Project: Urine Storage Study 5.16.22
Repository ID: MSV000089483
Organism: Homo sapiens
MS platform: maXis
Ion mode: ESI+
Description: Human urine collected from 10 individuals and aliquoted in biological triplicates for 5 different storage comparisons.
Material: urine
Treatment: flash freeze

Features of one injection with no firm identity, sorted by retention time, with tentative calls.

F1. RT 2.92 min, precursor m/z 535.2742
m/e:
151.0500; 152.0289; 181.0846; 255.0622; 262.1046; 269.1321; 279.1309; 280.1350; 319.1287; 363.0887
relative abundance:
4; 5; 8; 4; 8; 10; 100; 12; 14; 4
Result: Ion formula probably C24H40N4NaO8+. Class: Carboxylic acids and derivatives.
Annotated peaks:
  319.1287 = C21H19O3+
  279.1309 = C14H19N2O4+
  262.1046 = C14H16NO4+
  181.0846 = C10H13O3+

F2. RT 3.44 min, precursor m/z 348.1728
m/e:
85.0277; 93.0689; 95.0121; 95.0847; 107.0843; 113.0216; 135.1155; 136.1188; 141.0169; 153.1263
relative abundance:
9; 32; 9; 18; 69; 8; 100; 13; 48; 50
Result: Ion formula probably C16H27O8+. What was isolated is the M+1 isotope of that ion.

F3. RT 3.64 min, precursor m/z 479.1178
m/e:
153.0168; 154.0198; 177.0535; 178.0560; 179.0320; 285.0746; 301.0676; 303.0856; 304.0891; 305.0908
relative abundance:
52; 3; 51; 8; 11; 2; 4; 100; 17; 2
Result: Composition C22H23O12+; not identified further.

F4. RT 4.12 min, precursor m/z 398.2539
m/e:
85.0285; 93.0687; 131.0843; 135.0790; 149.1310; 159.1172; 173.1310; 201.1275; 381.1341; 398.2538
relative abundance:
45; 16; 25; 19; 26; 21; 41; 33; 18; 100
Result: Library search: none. Formula: undetermined. Low-mass fragments fit 173.1310 C13H17+, 149.1310 C11H17+, 131.0843 C10H11+, 93.0687 C7H9+, 85.0285 C4H5O2+.

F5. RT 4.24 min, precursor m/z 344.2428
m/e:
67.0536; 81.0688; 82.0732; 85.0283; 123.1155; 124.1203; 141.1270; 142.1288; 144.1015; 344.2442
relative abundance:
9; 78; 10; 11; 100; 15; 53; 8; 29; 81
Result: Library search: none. Formula candidates: C18H34NO5+ (75% of fragment height). Top candidate: [M+H]+ of C18H33NO5. Assuming C18H34NO5+: main product ions: 144.1015 C7H14NO2+, 141.1270 C9H17O+, 123.1155 C9H15+, 85.0283 C4H5O2+, 81.0688 C6H9+, 67.0536 C5H7+.

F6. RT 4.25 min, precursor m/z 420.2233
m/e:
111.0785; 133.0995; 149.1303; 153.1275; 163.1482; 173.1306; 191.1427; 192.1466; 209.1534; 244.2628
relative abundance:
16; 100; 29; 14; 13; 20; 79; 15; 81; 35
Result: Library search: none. Formula: undetermined. Low-mass fragments fit 173.1306 C13H17+, 149.1303 C11H17+, 133.0995 C10H13+.

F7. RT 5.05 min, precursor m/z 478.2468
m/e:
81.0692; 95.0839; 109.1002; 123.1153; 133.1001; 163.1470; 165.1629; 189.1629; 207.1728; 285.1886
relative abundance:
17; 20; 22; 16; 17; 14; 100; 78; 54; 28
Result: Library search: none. Formula: undetermined. Low-mass fragments fit 165.1629 C12H21+, 163.1470 C12H19+, 133.1001 C10H13+, 123.1153 C9H15+, 109.1002 C8H13+, 95.0839 C7H11+, 81.0692 C6H9+.

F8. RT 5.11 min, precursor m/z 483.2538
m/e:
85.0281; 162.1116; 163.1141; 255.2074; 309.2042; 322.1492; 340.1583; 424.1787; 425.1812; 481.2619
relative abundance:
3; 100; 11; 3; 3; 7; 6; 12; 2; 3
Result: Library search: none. Formula: undetermined. Precursor loses C3H9N to 424.1787. Low-mass fragments fit 162.1116 C7H16NO3+.
